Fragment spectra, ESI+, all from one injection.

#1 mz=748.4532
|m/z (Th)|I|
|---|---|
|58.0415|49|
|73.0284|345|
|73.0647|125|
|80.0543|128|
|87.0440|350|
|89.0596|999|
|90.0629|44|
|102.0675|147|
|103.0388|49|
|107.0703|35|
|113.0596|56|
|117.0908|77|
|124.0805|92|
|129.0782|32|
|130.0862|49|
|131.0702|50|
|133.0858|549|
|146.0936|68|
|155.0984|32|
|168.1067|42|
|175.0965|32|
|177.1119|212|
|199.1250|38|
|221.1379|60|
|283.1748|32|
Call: Fragments with one fitting formula: 133.0858 C6H13O3+, 131.0702 C6H11O3+, 117.0908 C6H13O2+, 113.0596 C6H9O2+, 89.0596 C4H9O2+, 87.0440 C4H7O2+, 73.0647 C4H9O+, 73.0284 C3H5O2+. Observed at 307 s.

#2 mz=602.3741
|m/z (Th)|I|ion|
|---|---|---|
|59.0493|36||
|73.0284|139|C3H5O2+|
|73.0647|72|C4H9O+|
|80.0544|81||
|87.0440|280|C4H7O2+|
|89.0596|912|C4H9O2+|
|90.0630|41||
|97.1012|38||
|102.0675|80||
|103.0389|196|C4H7O3+|
|117.0909|41|C6H13O2+|
|124.0805|46||
|125.0960|54|C8H13O+|
|130.0860|31||
|131.0702|44|C6H11O3+|
|133.0858|509|C6H13O3+|
|134.0891|32||
|144.0768|35||
|146.0938|37||
|166.0899|38||
|177.1119|178|C8H17O4+|
|188.1031|35||
|215.1276|999|C11H19O4+|
|216.1310|61||
|221.1379|43|C10H21O5+|
|259.1537|151|C13H23O5+|
|303.1799|124|C15H27O6+|
|347.2059|60||
|567.3379|65|C27H51O12+ (loss of H2O + NH3)|
Call: Tentative composition C27H56NO13+. Estimated probability 0.66. Observed at 260 s.
Structure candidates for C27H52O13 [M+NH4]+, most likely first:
6% O=C(O)CCCCCCCC(=O)OCCOCCOCCOCCOCCOCCOCCOCCOCCO (in silico)
5% C#CCOCCOCCOCCOCCOCCOCCOCCOCCOCCOCCOCCOCCO
89% other

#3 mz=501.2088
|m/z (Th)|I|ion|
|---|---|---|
|69.0336|14|C4H5O+|
|70.0650|14||
|73.0283|35|C3H5O2+|
|81.0334|9||
|81.0698|17|C6H9+|
|83.0490|18|C5H7O+|
|87.0440|92|C4H7O2+|
|89.0596|280|C4H9O2+|
|95.0488|17|C6H7O+|
|97.0644|18|C6H9O+|
|99.0441|27|C5H7O2+|
|103.0387|14|C4H7O3+|
|107.0854|9||
|109.0644|20|C7H9O+|
|111.0437|22|C6H7O2+|
|121.0642|15|C8H9O+|
|123.0430|9||
|123.0800|9||
|125.0958|16|C8H13O+|
|130.0859|18||
|131.0700|17|C6H11O3+|
|133.0858|136|C6H13O3+|
|137.0595|40|C8H9O2+|
|140.0683|9||
|149.0957|9||
|155.0695|22|C8H11O3+|
|167.0691|17|C9H11O3+|
|171.1011|17|C9H15O3+|
|177.1124|31|C8H17O4+|
|181.0494|22|C9H9O4+|
|229.1045|22|C9H18NaO5+|
|296.1455|16||
|327.1768|16|C15H28NaO6+|
|386.1766|19||
|399.1973|58||
|501.2079|999|C25H34NaO9+ (precursor)|
Call: Ion C25H34NaO9+, likely [M+Na]+ of C25H34O9; structure open. Another ion of the same compound would help confirm this. Estimated probability 0.72. Observed at 215 s.

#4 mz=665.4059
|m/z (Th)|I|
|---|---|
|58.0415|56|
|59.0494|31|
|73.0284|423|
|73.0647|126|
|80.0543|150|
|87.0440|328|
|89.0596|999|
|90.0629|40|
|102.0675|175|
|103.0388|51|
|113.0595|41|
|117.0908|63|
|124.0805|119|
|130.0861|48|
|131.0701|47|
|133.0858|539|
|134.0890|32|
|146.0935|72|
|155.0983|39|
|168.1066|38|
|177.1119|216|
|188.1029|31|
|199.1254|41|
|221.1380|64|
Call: Fragments with one fitting formula: 133.0858 C6H13O3+, 117.0908 C6H13O2+, 103.0388 C4H7O3+, 89.0596 C4H9O2+, 87.0440 C4H7O2+, 73.0647 C4H9O+, 73.0284 C3H5O2+. Observed at 307 s.

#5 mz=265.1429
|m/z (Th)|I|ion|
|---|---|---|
|69.0334|183|C4H5O+|
|81.0698|236|C6H9+|
|87.0439|288|C4H7O2+|
|88.0756|225||
|93.0698|214|C7H9+|
|95.0492|270|C6H7O+|
|95.0856|305|C7H11+|
|99.0441|373|C5H7O2+|
|103.0387|174|C4H7O3+|
|105.0697|204|C8H9+|
|107.0853|248|C8H11+|
|109.0649|319|C7H9O+|
|113.0595|188|C6H9O2+|
|119.0855|270|C9H11+|
|121.0646|249|C8H9O+|
|121.1009|167|C9H13+|
|135.0806|455|C9H11O+|
|145.1008|172|C11H13+|
|147.0799|218|C10H11O+|
|149.0959|258|C10H13O+|
|159.0800|262|C11H11O+|
|159.1164|239|C12H15+|
|161.0962|270|C11H13O+|
|165.0907|339|C10H13O2+|
|175.0751|348|C11H11O2+ (loss of C4H10O2)|
|175.1116|255|C12H15O+ (loss of C3H6O3)|
|187.1116|344|C13H15O+ (loss of C2H6O3)|
|189.0909|185|C12H13O2+ (loss of C3H8O2)|
|201.1271|253|C14H17O+ (loss of CH2O2 + H2O)|
|203.1062|265|C13H15O2+ (loss of C2H6O2)|
|205.0842|173||
|205.1221|262|C13H17O2+ (loss of C2H4O2)|
|211.1115|174|C15H15O+ (loss of 3 H2O)|
|229.1222|233|C15H17O2+ (loss of 2 H2O)|
|247.1311|507||
|265.1422|999|C15H21O4+ (precursor)|
Call: Ion C15H21O4+, likely [M+H]+ of C15H20O4; structure open. Estimated probability 0.82. Observed at 44 s.

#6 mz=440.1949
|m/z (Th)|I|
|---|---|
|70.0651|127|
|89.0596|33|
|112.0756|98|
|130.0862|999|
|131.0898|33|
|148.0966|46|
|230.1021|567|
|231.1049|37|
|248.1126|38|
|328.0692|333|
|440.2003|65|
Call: Fragments with one fitting formula: 130.0862 C6H12NO2+, 112.0756 C6H10NO+, 70.0651 C4H8N+. Candidate ion formulas, none certain: C18H34NO9S+ 0.16. Observed at 254 s.

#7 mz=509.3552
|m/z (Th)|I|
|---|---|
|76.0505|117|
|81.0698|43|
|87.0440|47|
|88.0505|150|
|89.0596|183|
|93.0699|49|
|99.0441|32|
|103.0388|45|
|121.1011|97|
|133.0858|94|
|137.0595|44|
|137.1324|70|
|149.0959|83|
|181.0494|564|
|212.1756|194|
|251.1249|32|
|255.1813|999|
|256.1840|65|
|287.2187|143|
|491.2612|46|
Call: The ion at 255.1813 would be the monomer if this is a proton-bound dimer. Fragments with one fitting formula: 149.0959 C10H13O+, 137.1324 C10H17+, 133.0858 C6H13O3+, 121.1011 C9H13+, 89.0596 C4H9O2+. Observed at 236 s.

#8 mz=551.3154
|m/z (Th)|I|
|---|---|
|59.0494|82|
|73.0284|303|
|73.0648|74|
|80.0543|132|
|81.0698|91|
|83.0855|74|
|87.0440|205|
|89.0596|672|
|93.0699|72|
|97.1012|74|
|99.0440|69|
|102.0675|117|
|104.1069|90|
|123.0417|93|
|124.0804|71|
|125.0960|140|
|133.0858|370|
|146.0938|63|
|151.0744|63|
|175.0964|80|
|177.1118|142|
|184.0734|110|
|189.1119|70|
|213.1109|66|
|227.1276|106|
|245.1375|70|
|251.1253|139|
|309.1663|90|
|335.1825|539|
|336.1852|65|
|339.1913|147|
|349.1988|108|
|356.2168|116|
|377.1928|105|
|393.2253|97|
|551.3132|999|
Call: Fragments with one fitting formula: 133.0858 C6H13O3+, 125.0960 C8H13O+, 104.1069 C5H14NO+, 99.0440 C5H7O2+, 97.1012 C7H13+, 93.0699 C7H9+, 89.0596 C4H9O2+, 87.0440 C4H7O2+, 83.0855 C6H11+, 81.0698 C6H9+, 73.0648 C4H9O+, 73.0284 C3H5O2+, 59.0494 C3H7O+. Observed at 305 s.

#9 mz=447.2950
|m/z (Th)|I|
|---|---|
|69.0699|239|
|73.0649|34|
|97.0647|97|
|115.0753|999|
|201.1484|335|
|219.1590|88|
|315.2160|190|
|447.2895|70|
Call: Candidate ion formulas, none certain: C23H43O8+ 0.75. Top candidate: [M+H]+ of C23H42O8. Under C23H43O8+: fragment formulas: 315.2160 C17H31O5+, 219.1590 C11H23O4+, 201.1484 C11H21O3+, 115.0753 C6H11O2+, 97.0647 C6H9O+, 69.0699 C5H9+. Observed at 322 s.

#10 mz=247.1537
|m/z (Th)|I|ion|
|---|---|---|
|69.0699|431|C5H9+|
|73.0647|69|C4H9O+|
|97.0647|149|C6H9O+|
|115.0752|999|C6H11O2+|
|116.0785|34||
Call: Ion C12H23O5+, likely [M+H]+ of C12H22O5; structure open. Estimated probability 0.87. Observed at 221 s.

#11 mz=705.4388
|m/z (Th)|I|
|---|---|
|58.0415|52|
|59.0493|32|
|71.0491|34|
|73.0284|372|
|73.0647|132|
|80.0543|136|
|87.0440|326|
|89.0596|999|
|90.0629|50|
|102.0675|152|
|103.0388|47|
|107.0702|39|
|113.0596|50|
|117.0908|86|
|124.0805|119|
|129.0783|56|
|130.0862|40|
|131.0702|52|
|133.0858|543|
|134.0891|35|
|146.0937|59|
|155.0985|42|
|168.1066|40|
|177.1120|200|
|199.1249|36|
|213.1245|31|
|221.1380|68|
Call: Fragments with one fitting formula: 133.0858 C6H13O3+, 131.0702 C6H11O3+, 117.0908 C6H13O2+, 113.0596 C6H9O2+, 89.0596 C4H9O2+, 87.0440 C4H7O2+, 73.0647 C4H9O+, 73.0284 C3H5O2+. Observed at 309 s.

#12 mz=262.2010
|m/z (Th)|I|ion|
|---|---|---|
|55.0545|98|C4H7+|
|67.0543|82|C5H7+|
|69.0334|60|C4H5O+|
|71.0491|111|C4H7O+|
|79.0541|48|C6H7+|
|81.0698|76|C6H9+|
|83.0854|184|C6H11+|
|85.0647|214|C5H9O+|
|87.0440|54|C4H7O2+|
|93.0699|59|C7H9+|
|97.1011|552|C7H13+|
|99.0439|224|C5H7O2+|
|107.0853|177|C8H11+|
|109.0648|46|C7H9O+|
|109.1011|131|C8H13+|
|121.1010|49|C9H13+|
|123.0803|186|C8H11O+|
|125.0959|885|C8H13O+|
|127.1116|142|C8H15O+|
|133.1010|123|C10H13+|
|135.0803|117|C9H11O+|
|136.0618|56||
|143.1066|54|C8H15O2+|
|151.1115|191|C10H15O+|
|153.0908|166||
|171.1015|108||
|173.1322|91|C13H17+ (loss of H11NO4)|
|179.9936|96||
|189.1119|795|C9H17O4+ (loss of C4H11N)|
|191.1429|181|C13H19O+ (loss of H9NO3)|
|209.1534|999|C13H21O2+ (loss of 2 H2O + NH3)|
|210.1571|89||
|227.1278|860||
|227.1633|788|C13H23O3+ (loss of H2O + NH3)|
|228.1670|69||
|245.1378|587||
Call: Tentative composition C13H28NO4+. Estimated probability 0.55. Observed at 200 s.

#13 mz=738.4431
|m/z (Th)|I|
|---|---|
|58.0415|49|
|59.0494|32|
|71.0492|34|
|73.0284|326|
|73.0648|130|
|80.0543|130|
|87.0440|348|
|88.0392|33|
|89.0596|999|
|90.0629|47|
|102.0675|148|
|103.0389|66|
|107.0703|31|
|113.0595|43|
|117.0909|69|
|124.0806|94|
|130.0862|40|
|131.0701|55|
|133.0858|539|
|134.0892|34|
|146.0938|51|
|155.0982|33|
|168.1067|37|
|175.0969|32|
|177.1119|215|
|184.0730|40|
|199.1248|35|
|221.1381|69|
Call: Fragments with one fitting formula: 133.0858 C6H13O3+, 131.0701 C6H11O3+, 117.0909 C6H13O2+, 103.0389 C4H7O3+, 89.0596 C4H9O2+, 87.0440 C4H7O2+, 73.0648 C4H9O+, 73.0284 C3H5O2+. Candidate ion formulas, none certain: C39H64NO12+ 0.17. Observed at 309 s.

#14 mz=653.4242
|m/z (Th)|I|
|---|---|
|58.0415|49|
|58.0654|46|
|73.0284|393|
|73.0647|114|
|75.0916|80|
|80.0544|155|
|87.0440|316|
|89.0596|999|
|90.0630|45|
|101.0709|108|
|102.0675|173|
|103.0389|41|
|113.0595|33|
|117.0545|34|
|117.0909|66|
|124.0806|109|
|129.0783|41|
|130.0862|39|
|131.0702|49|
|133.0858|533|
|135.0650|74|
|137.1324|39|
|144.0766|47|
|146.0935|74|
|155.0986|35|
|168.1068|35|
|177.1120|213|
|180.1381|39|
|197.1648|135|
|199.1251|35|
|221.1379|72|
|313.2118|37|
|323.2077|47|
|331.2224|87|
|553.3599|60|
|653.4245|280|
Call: Fragments with one fitting formula: 135.0650 C5H11O4+, 133.0858 C6H13O3+, 117.0909 C6H13O2+, 101.0709 C4H9N2O+, 89.0596 C4H9O2+, 87.0440 C4H7O2+, 75.0916 C3H11N2+, 73.0647 C4H9O+, 73.0284 C3H5O2+. Observed at 305 s.

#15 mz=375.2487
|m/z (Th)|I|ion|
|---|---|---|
|70.0651|69|C4H8N+|
|72.0806|14|C4H10N+|
|81.0700|16|C6H9+|
|88.0756|46|C4H10NO+|
|98.0962|12|C6H12N+|
|99.0805|32|C6H11O+|
|112.0755|54|C6H10NO+|
|116.1067|74|C6H14NO+|
|123.0437|15|C7H7O2+|
|128.1069|51|C7H14NO+|
|130.0861|35|C6H12NO2+|
|137.0596|28|C8H9O2+|
|149.0594|12|C9H9O2+|
|159.1015|54|C8H15O3+|
|161.0594|13|C10H9O2+|
|167.0703|20|C9H11O3+|
|171.1013|58|C9H15O3+|
|177.0907|96|C11H13O2+|
|178.0943|11||
|193.0860|55|C11H13O3+|
|195.1012|13|C11H15O3+|
|199.1436|13|C10H19N2O2+|
|213.1118|53|C11H17O4+|
|221.1172|11||
|228.1588|24|C12H22NO3+|
|238.1800|34|C14H24NO2+|
|256.1912|19|C14H26NO3+|
|270.1696|25|C14H24NO4+|
|282.1688|17|C15H24NO4+ (loss of C3H11NO2)|
|288.1800|37|C14H26NO5+ (loss of C4H9NO)|
|300.1799|109|C15H26NO5+ (loss of C3H9NO)|
|318.1911|47|C15H28NO6+ (loss of C3H7N)|
|329.1524|13||
|330.2271|55|C17H32NO5+ (loss of CH3NO)|
|347.1651|12||
|375.2483|999|C18H35N2O6+ (precursor)|
Call: Tentative composition C18H35N2O6+. Another ion of the same compound would help confirm this. Estimated probability 0.53. Observed at 174 s.

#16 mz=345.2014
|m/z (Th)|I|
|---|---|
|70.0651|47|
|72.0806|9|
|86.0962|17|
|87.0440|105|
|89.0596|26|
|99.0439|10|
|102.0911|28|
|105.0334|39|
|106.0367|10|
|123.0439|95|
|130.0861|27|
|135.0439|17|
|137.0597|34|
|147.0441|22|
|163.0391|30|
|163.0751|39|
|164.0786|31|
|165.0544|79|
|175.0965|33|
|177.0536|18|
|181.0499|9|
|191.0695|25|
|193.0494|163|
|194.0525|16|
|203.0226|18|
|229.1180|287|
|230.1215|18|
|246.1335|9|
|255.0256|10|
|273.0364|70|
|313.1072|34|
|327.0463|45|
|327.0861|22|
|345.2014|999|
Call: Fragments with one fitting formula: 137.0597 C8H9O2+, 130.0861 C6H12NO2+, 123.0439 C7H7O2+, 102.0911 C5H12NO+, 89.0596 C4H9O2+, 87.0440 C4H7O2+, 86.0962 C5H12N+, 70.0651 C4H8N+. Observed at 42 s.

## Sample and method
Source given for the study: built environment
MS platform: Q Exactive
Sample metadata: material: wood surface swab; method: C18 positive ESI Q Exactive Plus; setting: office building; surface location: couch_Rarmrest; extract: 50% ethanol
Project: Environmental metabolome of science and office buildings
Keywords: built environment
